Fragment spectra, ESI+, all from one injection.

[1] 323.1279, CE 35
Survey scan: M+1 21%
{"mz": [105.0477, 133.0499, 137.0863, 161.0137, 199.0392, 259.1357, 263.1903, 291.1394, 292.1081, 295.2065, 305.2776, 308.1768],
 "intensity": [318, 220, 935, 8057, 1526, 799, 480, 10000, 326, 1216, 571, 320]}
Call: Best ion formula, uncertain: C20H19O4+. Retention 82.1 min.

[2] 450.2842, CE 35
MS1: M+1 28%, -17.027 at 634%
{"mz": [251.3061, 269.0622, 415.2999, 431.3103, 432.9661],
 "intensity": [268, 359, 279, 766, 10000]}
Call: Best ion formula, uncertain: C25H40NO6+. This ion alone may not settle the call. Some main peaks are unassigned, so the spectrum may be mixed. Retention 82.6 min.

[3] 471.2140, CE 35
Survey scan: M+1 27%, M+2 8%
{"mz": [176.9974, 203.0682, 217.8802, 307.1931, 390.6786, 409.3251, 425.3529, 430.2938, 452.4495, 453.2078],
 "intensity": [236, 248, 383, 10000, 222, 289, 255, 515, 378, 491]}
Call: Best ion formula, uncertain: C25H36KO6+. This ion alone may not settle the call. Retention 82.6 min.

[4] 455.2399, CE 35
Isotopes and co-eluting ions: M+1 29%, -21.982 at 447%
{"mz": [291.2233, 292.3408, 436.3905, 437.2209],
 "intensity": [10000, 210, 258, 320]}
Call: Best ion formula, uncertain: C25H36NaO6+. This ion alone may not settle the call. Some main peaks are unassigned, so the spectrum may be mixed. Retention 82.5 min.

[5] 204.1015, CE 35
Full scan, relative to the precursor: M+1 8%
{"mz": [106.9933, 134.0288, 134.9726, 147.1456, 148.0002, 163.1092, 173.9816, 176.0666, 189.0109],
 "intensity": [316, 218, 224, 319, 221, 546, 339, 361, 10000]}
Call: The ion is C12H14NO2+. This scan alone may not settle the call. Some main peaks are unassigned, so the spectrum may be mixed. Retention 82.1 min.

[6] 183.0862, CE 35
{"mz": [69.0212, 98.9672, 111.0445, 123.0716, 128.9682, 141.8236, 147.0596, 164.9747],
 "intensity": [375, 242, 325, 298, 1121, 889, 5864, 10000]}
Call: Best ion formula, uncertain: C6H15O6+. This scan alone may not settle the call. Some main peaks are unassigned, so the spectrum may be mixed. Retention 81.0 min.

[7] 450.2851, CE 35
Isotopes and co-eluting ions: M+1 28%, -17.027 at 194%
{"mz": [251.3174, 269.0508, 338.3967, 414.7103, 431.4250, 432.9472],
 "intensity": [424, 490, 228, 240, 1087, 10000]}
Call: Best ion formula, uncertain: C25H40NO6+. Some main peaks are unassigned, so the spectrum may be mixed. Retention 83.5 min.

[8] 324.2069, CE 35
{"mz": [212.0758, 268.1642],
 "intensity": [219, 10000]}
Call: Best ion formula, uncertain: C20H26N3O+. This scan alone may not settle the call. Some main peaks are unassigned, so the spectrum may be mixed. Retention 80.3 min.

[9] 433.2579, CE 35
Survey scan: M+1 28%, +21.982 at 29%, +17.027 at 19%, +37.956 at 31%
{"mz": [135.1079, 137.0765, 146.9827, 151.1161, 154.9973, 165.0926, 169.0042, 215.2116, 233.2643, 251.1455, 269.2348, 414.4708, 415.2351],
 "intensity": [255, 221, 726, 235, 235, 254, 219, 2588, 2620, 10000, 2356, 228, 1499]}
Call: Best ion formula, uncertain: C25H37O6+. This scan alone may not settle the call. Some main peaks are unassigned, so the spectrum may be mixed. Retention 82.4 min.

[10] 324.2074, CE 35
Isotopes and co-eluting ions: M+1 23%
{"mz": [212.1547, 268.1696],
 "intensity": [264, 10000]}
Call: Best ion formula, uncertain: C20H26N3O+. This scan alone may not settle the call. Retention 80.2 min.
Peaks:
  268.1696 = C18H22NO+

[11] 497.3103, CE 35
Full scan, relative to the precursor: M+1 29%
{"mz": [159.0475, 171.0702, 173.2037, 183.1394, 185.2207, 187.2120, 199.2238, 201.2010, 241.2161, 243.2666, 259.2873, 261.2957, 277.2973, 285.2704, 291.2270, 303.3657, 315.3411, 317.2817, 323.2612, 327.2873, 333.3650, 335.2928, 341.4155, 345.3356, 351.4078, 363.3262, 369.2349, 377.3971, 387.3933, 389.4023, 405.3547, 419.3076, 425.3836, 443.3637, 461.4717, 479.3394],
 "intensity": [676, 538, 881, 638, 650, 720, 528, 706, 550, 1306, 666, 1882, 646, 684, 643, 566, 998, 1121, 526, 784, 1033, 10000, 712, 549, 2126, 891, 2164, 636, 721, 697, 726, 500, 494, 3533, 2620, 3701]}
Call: Best ion formula, uncertain: C27H45O8+. Some main peaks are unassigned, so the spectrum may be mixed. Retention 80.6 min.

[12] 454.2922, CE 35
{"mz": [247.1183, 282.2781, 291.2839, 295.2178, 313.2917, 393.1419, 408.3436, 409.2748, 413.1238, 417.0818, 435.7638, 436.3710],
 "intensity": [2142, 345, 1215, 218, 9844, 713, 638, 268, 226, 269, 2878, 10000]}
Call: Best ion formula, uncertain: C21H45NO7P+. Retention 83.9 min.

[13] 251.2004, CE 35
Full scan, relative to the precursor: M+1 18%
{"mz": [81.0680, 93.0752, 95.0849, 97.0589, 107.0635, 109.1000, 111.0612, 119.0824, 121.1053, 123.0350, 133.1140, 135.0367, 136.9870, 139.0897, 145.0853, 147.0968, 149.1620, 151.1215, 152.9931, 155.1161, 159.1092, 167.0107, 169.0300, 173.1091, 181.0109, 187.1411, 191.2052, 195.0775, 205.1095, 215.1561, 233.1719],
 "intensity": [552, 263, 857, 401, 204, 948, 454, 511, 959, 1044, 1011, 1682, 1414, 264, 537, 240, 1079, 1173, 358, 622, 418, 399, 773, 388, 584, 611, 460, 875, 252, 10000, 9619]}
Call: Best ion formula, uncertain: C16H27O2+. This spectrum alone may not be enough to confirm it. Some main peaks are unassigned, so the spectrum may be mixed. Retention 82.7 min.

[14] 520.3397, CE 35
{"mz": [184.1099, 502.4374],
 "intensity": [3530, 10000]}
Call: Best ion formula, uncertain: C26H51NO7P+. This scan alone may not settle the call. Some main peaks are unassigned, so the spectrum may be mixed. Retention 83.2 min.

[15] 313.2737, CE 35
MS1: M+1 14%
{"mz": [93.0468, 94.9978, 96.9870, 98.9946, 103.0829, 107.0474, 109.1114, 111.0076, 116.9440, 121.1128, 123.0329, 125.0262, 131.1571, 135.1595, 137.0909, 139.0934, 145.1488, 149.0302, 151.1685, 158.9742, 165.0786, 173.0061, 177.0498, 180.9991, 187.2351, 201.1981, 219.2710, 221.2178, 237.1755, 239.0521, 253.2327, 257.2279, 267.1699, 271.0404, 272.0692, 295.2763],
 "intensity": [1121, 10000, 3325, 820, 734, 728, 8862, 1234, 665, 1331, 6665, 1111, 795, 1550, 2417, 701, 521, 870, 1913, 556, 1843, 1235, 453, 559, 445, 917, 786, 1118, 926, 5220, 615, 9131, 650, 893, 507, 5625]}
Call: Best ion formula, uncertain: C19H37O3+. This scan alone may not settle the call. Some main peaks are unassigned, so the spectrum may be mixed. Retention 83.7 min.

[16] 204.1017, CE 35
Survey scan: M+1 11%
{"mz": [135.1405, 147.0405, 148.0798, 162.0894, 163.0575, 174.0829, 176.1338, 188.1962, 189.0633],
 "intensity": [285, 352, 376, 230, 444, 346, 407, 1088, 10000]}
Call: Best ion formula, uncertain: C12H14NO2+. This scan alone may not settle the call. Some main peaks are unassigned, so the spectrum may be mixed. Retention 81.7 min.

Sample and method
Listed for the study as a whole: Petroselinum crispum, blank sample
Mass spectrometer: LTQ-FT (Thermo Fisher Scientific)
Sample: cultivar: Paramount; treatment: cultivation shelf grown, 15N labeled; tissue: shoot
Project: LC-MS analysis of parsley
Accession: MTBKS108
